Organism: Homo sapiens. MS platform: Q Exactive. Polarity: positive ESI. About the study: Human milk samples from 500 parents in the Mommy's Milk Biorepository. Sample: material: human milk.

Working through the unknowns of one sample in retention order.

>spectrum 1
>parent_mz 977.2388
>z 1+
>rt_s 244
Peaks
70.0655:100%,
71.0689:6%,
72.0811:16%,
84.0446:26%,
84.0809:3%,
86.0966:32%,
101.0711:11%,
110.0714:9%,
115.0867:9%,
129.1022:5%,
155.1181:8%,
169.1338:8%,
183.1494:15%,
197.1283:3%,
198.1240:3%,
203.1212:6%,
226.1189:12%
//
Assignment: Fragments with one fitting formula: 101.0711 C4H9N2O+, 86.0966 C5H12N+, 84.0446 C4H6NO+, 72.0811 C4H10N+, 70.0655 C4H8N+. Commonly read as 86.0966 (leucine or isoleucine immonium), 84.0446 (glutamate or glutamine fragment), 70.0655 (proline immonium), though other structures fit.

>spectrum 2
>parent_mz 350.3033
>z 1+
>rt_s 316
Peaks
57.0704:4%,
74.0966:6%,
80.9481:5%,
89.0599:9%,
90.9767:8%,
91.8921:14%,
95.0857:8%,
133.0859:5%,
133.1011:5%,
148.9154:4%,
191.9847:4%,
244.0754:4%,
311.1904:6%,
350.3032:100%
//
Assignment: Composition C20H41NNaO2+; not identified further. Another ion of the same compound would help confirm this.

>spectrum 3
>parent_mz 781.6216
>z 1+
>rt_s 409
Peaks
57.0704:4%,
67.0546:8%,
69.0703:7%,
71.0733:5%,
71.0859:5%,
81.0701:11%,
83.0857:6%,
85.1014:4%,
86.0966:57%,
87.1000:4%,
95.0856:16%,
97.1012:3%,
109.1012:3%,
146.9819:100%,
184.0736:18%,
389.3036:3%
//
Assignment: Fragments with one fitting formula: 95.0856 C7H11+, 86.0966 C5H12N+, 81.0701 C6H9+, 69.0703 C5H9+, 67.0546 C5H7+.

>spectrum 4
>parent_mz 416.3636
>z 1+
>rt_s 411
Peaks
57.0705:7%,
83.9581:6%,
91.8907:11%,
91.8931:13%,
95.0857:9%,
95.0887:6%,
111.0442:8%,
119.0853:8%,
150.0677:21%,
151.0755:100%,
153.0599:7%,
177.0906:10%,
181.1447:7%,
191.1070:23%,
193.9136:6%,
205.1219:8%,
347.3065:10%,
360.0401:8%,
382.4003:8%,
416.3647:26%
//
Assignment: Fragments with one fitting formula: 151.0755 C9H11O2+, 119.0853 C9H11+, 111.0442 C6H7O2+, 95.0857 C7H11+.

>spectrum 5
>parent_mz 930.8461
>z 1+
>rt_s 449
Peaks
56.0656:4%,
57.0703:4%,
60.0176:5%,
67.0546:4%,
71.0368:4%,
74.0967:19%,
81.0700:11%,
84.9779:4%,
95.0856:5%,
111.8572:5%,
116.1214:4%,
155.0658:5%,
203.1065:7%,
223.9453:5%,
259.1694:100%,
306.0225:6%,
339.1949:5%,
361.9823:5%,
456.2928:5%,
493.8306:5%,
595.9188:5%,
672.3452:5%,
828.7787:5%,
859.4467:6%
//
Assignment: Fragments with one fitting formula: 81.0700 C6H9+, 74.0967 C4H12N+.

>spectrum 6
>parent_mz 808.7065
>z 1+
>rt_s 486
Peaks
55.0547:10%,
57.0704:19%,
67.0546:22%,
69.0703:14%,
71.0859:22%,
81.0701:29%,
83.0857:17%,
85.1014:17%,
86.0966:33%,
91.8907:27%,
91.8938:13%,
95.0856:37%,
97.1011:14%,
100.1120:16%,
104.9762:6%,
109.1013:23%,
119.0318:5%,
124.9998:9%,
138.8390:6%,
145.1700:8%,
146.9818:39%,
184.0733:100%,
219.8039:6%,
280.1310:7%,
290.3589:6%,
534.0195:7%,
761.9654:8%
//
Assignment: Fragments with one fitting formula: 109.1013 C8H13+, 95.0856 C7H11+, 86.0966 C5H12N+, 81.0701 C6H9+, 71.0859 C5H11+.
